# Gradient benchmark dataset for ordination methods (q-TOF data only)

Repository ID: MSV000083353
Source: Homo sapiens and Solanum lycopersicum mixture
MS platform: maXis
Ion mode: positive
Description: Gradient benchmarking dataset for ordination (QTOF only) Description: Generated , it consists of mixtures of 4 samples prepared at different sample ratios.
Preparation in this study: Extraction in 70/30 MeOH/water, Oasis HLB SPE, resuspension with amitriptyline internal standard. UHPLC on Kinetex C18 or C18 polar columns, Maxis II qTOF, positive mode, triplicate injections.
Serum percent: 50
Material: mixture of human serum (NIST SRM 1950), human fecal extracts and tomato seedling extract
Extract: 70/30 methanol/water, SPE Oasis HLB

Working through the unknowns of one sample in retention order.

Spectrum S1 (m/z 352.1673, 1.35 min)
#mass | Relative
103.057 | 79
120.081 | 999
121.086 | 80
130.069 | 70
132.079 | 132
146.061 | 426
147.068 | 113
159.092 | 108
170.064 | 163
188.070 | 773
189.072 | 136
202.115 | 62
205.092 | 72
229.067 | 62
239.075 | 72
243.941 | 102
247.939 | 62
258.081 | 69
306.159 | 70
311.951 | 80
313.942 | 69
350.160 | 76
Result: [M+H]+ of C20H21N3O3: H-phe-trp-oh, NC(Cc1ccccc1)C(=O)NC(Cc1c[nH]c2ccccc12)C(=O)O, or an isomer much like it. Likely class: Carboxylic acids and derivatives. This scan alone may not settle the call. Confidence 0.92.
Assigned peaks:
m/z 120.081 C8H10N+
m/z 147.068 C9H9NO+•
m/z 159.092 C10H11N2+
m/z 188.070 C11H10NO2+
Candidates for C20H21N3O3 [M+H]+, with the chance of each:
H-phe-trp-oh, NC(Cc1ccccc1)C(=O)NC(Cc1c[nH]c2ccccc12)C(=O)O, p=0.92
something else, p=0.08

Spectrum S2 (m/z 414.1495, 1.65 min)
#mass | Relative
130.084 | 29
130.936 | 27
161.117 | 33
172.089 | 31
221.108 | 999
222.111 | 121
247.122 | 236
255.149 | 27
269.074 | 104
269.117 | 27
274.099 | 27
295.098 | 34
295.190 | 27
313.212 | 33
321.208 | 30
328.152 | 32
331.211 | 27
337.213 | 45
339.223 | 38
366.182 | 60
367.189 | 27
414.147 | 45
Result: C21H24N3O4S+; most likely C21H23N3O4S as [M+H]+. No structure assigned. This scan alone may not settle the call. Confidence 0.75.
Assigned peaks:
m/z 221.108 C15H13N2+
m/z 247.122 C14H17NO3+•
m/z 269.074 C15H13N2OS+
m/z 366.182 C21H24N3O3+ (loss of OS)
m/z 414.147 C21H24N3O4S+ precursor

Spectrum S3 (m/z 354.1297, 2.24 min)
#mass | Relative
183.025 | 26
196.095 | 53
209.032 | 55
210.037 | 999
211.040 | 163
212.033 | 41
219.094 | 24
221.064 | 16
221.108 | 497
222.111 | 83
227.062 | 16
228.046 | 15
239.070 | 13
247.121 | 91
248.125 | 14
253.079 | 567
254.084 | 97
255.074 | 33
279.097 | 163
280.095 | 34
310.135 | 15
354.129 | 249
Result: C19H20N3O2S+; most likely C19H19N3O2S as [M+H]+. No structure assigned. This scan alone may not settle the call. Confidence 0.71.
Assigned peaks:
m/z 210.037 C13H8NS+
m/z 221.108 C15H13N2+
m/z 253.079 C15H13N2S+
m/z 354.129 C19H20N3O2S+ precursor

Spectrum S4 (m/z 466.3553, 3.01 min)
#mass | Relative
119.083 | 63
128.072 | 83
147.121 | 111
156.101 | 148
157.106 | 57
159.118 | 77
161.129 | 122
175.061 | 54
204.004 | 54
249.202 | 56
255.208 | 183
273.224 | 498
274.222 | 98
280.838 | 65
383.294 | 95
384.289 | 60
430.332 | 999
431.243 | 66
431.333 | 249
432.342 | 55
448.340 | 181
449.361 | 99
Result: Best ion formula, uncertain: C27H48NO5+. This ion alone may not settle the call.

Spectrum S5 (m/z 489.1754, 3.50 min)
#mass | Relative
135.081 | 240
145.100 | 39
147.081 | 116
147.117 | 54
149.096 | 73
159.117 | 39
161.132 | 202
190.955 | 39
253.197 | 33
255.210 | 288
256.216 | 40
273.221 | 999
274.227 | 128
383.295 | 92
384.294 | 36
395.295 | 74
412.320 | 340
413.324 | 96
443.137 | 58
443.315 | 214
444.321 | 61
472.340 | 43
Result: Best ion formula, uncertain: C23H30NaO10+. Confidence 0.56.
Assigned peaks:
m/z 135.081 C9H11O+
m/z 147.081 C10H11O+
m/z 147.117 C11H15+
m/z 149.096 C10H13O+
m/z 161.132 C12H17+
m/z 255.210 C19H27+
m/z 273.221 C19H29O+

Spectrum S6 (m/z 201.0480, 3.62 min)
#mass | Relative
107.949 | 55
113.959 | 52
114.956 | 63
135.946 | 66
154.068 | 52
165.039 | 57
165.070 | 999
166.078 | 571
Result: [M+H-H2O]+ of C13H11ClO; best candidate, uncertain: 4-Chlorobenzhydrol, OC(c1ccccc1)c1ccc(Cl)cc1. Likely class: Benzene and substituted derivatives. Confidence 0.53.
Assigned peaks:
m/z 165.070 C13H9+ (loss of HCl)
m/z 166.078 C13H10+•
Candidates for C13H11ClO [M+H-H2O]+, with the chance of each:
4-Chlorobenzhydrol, OC(c1ccccc1)c1ccc(Cl)cc1, p=0.53
something else, p=0.47

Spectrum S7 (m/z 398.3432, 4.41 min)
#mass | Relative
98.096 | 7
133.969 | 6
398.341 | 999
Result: The ion is C27H44NO+. Likely class: Steroids and steroid derivatives. Confidence 0.94.
Assigned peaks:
m/z 98.096 C6H12N+
m/z 398.341 C27H44NO+ precursor

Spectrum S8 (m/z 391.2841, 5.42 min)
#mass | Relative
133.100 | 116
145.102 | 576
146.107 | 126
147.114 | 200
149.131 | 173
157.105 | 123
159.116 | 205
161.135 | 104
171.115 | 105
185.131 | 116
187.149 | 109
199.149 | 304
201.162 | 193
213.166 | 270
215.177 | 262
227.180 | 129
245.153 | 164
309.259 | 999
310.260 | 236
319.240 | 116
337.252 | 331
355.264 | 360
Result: C24H39O4+; most likely C24H38O4 as [M+H]+. No structure assigned. Likely class: Steroids and steroid derivatives. This scan alone may not settle the call. Confidence 0.86.
Assigned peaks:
m/z 133.100 C10H13+
m/z 145.102 C11H13+
m/z 199.149 C15H19+
m/z 227.180 C17H23+
m/z 245.153 C16H21O2+
m/z 309.259 C23H33+ (loss of CH6O4)
m/z 337.252 C24H33O+ (loss of 3 H2O)
m/z 355.264 C24H35O2+ (loss of 2 H2O)
Candidates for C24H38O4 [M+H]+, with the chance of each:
Apocholic acid, CC(CCC(=O)O)C1CCC2=C3CCC4CC(O)CCC4(C)C3CC(O)C21C, p=0.30
CC(CCC(=O)O)C1CCC2C3CCC4CCCCC4(C)C3C(=O)C(O)C12C, p=0.07
3beta-Hydroxy-11-oxo-5beta-cholan-24-oic Acid, CC(CCC(=O)O)C1CCC2C3CCC4CC(O)CCC4(C)C3C(=O)CC12C, p=0.05
3a,7k-chenodeoxy-cholic-acid, CC(CCC(=O)O)C1CCC2C3C(=O)CC4CC(O)CCC4(C)C3CCC12C, p=0.04
something else, p=0.54

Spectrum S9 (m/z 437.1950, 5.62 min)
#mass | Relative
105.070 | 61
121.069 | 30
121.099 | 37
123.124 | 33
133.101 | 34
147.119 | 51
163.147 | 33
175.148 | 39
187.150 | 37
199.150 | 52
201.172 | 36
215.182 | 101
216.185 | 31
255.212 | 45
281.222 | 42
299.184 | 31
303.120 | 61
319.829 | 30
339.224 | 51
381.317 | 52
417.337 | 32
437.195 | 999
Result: Best ion formula, uncertain: C24H30NaO6+.

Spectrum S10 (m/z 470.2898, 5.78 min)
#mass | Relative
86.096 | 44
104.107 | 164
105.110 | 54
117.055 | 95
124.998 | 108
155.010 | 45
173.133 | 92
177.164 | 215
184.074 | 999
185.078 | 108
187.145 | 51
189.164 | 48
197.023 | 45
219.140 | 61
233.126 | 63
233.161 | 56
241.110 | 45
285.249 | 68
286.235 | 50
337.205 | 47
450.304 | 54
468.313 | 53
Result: Best ion formula, uncertain: C21H45NO8P+. Confidence 0.66.
Assigned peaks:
m/z 86.096 C5H12N+
m/z 104.107 C5H14NO+
m/z 117.055 C5H9O3+
m/z 155.010 C3H8O5P+
m/z 173.133 C13H17+
m/z 177.164 C13H21+
m/z 184.074 C5H15NO4P+
m/z 189.164 C14H21+
Candidates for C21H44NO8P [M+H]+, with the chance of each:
CCCCCCCCOCC(COP(=O)([O-])OCC[N+](C)(C)C)OCCCCC(=O)O, p=0.15
something else, p=0.85

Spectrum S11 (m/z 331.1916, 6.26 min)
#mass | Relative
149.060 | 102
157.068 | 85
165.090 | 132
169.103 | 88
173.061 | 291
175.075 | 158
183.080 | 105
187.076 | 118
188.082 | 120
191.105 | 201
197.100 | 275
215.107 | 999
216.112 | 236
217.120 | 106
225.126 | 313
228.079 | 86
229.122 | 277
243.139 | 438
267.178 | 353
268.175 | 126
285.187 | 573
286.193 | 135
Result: The ion is C20H27O4+. This scan alone may not settle the call.

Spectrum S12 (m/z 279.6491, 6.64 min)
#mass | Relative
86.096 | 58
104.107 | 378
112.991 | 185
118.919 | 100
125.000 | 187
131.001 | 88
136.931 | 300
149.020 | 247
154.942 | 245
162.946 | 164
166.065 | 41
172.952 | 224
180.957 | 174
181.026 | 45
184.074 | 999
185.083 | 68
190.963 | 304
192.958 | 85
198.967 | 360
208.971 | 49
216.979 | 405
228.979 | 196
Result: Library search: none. No formula scored well.

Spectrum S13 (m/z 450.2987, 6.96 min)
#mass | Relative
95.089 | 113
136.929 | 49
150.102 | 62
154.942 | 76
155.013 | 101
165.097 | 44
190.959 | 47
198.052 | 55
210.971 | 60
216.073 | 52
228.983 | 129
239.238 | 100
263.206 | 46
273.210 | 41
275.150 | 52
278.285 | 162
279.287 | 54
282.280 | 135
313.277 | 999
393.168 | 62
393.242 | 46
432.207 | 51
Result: Best ion formula, uncertain: C22H45NO6P+. This scan alone may not settle the call.

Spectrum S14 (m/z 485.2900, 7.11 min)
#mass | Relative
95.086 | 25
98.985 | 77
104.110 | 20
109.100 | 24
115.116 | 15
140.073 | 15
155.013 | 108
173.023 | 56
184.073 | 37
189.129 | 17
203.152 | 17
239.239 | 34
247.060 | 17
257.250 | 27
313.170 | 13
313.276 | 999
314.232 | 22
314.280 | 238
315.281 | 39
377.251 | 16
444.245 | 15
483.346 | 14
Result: The ion is C22H46O9P+. This ion alone may not settle the call.

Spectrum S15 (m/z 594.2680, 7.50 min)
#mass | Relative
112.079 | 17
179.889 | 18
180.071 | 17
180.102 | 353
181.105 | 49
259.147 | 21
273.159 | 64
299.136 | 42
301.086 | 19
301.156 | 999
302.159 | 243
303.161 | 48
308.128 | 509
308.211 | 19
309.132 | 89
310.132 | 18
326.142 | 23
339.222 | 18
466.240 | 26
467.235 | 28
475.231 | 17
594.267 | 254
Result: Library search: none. Tentative formulas, best first: C28H40N3O11+ 0.14.
